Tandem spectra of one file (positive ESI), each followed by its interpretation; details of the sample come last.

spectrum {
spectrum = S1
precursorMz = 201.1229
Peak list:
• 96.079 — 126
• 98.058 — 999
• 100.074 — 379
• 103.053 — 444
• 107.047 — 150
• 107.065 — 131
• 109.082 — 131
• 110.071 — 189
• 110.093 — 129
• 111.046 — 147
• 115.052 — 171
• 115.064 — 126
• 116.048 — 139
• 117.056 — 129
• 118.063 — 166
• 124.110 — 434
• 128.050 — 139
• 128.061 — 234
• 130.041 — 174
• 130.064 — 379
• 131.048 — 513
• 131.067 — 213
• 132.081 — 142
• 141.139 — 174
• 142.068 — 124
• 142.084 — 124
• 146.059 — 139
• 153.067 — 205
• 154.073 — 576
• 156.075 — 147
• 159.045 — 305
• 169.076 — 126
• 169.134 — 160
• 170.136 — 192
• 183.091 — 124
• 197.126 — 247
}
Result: Fragments with one fitting formula: 169.134 C9H17N2O+, 141.139 C8H17N2+. RT 3.7 min.

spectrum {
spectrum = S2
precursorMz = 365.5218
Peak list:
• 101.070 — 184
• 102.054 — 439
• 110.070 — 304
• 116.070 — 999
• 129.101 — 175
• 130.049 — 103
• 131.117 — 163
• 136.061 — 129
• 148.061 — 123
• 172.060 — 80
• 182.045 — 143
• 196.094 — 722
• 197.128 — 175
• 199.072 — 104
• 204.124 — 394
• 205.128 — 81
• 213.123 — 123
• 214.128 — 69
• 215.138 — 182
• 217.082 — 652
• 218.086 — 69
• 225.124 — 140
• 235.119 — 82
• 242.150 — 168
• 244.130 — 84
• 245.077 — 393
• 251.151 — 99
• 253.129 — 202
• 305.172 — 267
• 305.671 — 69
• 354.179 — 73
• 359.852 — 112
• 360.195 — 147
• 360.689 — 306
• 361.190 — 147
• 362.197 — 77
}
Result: Fragments with one fitting formula: 116.070 C5H10NO2+, 102.054 C4H8NO2+, 101.070 C4H9N2O+. RT 4.1 min.

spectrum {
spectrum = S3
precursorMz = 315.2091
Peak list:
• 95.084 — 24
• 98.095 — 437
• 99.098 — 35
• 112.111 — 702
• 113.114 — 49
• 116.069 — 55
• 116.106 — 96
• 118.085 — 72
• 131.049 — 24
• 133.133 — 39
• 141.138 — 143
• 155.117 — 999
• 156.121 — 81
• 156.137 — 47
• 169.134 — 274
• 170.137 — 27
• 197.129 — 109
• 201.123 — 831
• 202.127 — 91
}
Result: Composition C15H28N3O4+; not identified further. Likely class: Carboxylic acids and derivatives. The selected precursor is its M+1 isotope peak. Estimated probability 0.97. RT 4.4 min.

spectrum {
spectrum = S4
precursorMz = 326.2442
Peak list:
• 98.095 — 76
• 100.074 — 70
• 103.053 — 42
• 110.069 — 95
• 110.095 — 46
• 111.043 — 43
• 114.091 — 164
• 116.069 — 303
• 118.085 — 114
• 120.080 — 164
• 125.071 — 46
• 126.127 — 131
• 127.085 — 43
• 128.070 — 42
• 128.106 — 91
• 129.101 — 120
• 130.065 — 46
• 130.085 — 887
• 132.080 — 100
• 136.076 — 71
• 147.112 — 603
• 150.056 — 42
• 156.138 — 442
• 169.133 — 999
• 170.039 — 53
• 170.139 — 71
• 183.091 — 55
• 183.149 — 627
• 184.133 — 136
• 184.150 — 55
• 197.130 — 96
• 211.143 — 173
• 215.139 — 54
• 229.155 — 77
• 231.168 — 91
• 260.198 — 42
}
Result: Fragments with one fitting formula: 126.127 C8H16N+, 118.085 C5H12NO2+, 116.069 C5H10NO2+, 98.095 C6H12N+. RT 4.4 min.

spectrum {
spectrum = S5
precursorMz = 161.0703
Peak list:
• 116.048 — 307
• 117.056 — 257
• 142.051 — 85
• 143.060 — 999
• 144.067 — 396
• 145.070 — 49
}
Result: Ion C9H9N2O+, likely [M+H]+ of C9H8N2O; structure open. This scan alone may not settle the call. Estimated probability 0.82. RT 5.0 min.
Peaks: 116.048 C8H6N+ (loss of CH3NO); 143.060 C9H7N2+ (loss of H2O)

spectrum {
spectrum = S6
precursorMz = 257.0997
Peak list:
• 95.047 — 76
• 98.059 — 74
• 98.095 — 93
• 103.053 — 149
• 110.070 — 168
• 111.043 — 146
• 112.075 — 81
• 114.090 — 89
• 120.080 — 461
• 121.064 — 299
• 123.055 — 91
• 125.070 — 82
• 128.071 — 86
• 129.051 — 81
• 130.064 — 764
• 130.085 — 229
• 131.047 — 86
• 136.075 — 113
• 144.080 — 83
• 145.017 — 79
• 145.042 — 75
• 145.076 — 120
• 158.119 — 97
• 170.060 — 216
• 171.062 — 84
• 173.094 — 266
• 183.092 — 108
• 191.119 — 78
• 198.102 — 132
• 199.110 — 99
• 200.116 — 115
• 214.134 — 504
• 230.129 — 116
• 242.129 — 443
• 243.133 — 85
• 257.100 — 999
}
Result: Losses from the precursor: C6H10O4 to 111.043. Fragments with one fitting formula: 98.095 C6H12N+. RT 3.6 min.

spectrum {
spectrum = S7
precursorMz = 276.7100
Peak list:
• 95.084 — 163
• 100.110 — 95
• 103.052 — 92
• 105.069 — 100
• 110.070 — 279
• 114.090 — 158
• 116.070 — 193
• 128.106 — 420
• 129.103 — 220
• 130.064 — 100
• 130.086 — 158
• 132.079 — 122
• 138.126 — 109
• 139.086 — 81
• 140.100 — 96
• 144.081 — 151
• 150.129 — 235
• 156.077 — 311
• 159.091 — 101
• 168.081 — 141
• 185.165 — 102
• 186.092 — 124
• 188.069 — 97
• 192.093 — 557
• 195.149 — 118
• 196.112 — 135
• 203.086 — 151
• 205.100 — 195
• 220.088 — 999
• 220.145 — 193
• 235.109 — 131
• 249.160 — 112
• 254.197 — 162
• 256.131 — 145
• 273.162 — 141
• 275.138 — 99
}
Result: Not annotated. RT 5.1 min.

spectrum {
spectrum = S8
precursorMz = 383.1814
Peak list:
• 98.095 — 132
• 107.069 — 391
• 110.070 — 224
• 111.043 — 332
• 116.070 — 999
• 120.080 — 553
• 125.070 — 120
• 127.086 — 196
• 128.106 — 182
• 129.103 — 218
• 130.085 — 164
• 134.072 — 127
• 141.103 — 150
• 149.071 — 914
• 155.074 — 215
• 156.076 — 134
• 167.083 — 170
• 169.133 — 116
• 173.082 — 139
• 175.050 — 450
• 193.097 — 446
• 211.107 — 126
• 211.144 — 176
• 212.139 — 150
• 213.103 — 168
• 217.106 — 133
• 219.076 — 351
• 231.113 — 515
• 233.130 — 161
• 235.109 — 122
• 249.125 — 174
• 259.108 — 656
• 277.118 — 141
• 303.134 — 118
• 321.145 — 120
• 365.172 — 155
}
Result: Losses from the precursor: H2O to 365.172. Fragments with one fitting formula: 116.070 C5H10NO2+, 107.069 C4H11O3+, 98.095 C6H12N+. RT 4.5 min.

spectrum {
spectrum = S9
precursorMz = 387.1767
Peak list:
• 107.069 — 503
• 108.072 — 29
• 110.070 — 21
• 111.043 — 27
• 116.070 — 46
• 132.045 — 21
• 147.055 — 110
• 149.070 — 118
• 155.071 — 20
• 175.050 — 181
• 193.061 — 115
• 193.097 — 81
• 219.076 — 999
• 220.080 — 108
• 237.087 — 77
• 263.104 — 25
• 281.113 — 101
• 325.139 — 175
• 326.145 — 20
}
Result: Composition C17H27N2O8+; not identified further. Likely class: Benzene and substituted derivatives. Estimated probability 0.96. RT 5.0 min.
Peaks: 107.069 C4H11O3+; 116.070 C5H10NO2+; 147.055 C8H7N2O+; 149.070 C8H9N2O+; 175.050 C9H7N2O2+; 193.061 C9H9N2O3+; 193.097 C10H13N2O2+; 281.113 C13H17N2O5+; 325.139 C15H21N2O6+ (loss of C2H6O2)

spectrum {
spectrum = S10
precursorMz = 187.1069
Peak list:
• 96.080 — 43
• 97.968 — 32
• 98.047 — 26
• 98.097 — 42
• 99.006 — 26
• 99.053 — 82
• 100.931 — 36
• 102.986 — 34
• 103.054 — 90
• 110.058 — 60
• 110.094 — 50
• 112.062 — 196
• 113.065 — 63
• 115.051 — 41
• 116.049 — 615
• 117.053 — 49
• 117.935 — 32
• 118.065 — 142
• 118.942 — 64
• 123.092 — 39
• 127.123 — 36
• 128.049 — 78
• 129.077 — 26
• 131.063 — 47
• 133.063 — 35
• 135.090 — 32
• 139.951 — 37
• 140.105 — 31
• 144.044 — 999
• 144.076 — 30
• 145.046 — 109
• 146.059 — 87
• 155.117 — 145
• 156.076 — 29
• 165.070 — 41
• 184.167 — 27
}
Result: Best ion formula, uncertain: C8H15N2O3+. May be an in-source fragment. Some main peaks are unassigned, so the spectrum may be mixed. RT 4.0 min.

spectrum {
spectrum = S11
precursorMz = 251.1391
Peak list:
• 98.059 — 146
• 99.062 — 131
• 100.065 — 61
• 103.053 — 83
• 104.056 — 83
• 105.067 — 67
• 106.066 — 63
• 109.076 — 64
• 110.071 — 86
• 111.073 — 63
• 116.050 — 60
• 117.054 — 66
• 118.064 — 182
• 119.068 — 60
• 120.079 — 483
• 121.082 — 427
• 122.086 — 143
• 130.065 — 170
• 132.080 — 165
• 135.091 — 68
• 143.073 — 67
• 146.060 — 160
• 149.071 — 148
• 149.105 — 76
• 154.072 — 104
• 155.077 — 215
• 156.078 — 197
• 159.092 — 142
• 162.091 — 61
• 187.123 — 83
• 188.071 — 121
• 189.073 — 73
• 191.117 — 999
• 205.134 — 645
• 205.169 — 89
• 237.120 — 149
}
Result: Losses from the precursor: CH2O2 to 205.134, C2H4O2 to 191.117. Fragments with one fitting formula: 109.076 C6H9N2+. Formula candidates: C13H19N2O3+, score 0.43. RT 4.8 min.

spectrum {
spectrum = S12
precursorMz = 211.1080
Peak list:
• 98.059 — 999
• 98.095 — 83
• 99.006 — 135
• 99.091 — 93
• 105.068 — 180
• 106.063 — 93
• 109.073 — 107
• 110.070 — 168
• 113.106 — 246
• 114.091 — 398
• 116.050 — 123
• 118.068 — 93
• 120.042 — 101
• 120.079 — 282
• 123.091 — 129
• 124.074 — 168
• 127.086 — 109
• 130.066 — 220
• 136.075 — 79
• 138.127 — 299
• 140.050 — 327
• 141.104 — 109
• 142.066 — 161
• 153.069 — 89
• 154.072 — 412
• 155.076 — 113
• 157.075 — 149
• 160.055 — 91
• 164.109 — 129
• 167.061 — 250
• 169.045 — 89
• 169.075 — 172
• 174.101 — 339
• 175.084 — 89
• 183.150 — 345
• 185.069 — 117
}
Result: Losses from the precursor: 3 H2O to 157.075. Fragments with one fitting formula: 113.106 C6H13N2+, 99.091 C5H11N2+, 98.095 C6H12N+. Formula candidates: C10H15N2O3+, score 0.09. RT 3.6 min.

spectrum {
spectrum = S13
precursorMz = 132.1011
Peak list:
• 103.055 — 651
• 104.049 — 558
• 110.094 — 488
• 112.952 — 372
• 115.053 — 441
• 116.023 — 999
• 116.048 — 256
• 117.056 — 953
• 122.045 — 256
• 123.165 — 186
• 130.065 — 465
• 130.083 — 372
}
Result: Composition C6H14NO2+; not identified further. Some main peaks are unassigned, so the spectrum may be mixed. RT 4.2 min.

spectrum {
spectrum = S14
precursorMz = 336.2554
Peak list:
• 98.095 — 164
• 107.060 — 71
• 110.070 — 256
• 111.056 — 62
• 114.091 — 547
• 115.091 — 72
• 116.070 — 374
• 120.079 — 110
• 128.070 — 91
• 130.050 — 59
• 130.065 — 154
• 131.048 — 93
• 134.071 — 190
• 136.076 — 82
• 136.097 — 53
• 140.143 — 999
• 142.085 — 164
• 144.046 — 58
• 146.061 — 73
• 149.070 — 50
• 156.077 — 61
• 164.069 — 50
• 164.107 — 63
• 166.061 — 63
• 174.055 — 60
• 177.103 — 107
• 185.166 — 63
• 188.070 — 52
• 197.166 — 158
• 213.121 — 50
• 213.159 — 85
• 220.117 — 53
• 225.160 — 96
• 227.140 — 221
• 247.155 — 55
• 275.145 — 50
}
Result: Fragments with one fitting formula: 140.143 C9H18N+, 116.070 C5H10NO2+, 111.056 C5H7N2O+, 98.095 C6H12N+. RT 5.0 min.

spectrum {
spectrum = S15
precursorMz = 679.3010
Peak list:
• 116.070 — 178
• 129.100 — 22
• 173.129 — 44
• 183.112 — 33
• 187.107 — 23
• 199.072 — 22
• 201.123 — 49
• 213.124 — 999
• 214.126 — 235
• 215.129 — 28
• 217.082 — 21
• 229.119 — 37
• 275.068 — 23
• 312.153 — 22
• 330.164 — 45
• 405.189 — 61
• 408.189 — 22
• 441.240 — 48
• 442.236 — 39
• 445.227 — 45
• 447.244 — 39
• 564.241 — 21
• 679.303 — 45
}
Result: Best ion formula, uncertain: C32H44N6NaO9+. Another ion of the same compound would help confirm this. Estimated probability 0.58. RT 3.9 min.
Peaks: 116.070 C5H10NO2+; 679.303 C32H44N6NaO9+ (precursor)

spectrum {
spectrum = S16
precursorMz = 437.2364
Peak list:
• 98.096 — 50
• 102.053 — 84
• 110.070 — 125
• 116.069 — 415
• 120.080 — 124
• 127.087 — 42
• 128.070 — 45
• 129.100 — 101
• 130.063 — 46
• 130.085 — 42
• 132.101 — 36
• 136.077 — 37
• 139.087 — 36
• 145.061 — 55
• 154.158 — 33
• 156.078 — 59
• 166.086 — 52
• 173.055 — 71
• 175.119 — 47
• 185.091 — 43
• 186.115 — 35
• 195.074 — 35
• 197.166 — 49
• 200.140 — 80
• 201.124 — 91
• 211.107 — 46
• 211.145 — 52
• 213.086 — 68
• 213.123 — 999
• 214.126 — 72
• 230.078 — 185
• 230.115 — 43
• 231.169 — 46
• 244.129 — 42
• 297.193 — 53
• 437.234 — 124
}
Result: Fragments with one fitting formula: 116.069 C5H10NO2+, 102.053 C4H8NO2+. RT 4.5 min.

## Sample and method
Source: Photorhabdus or Xenorhabdus
Mass spectrometer: impact
Preparation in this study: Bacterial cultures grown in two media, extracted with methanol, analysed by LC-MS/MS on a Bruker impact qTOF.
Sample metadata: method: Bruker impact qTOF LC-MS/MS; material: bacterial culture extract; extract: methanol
Data set: PhotoXeno Thai screen
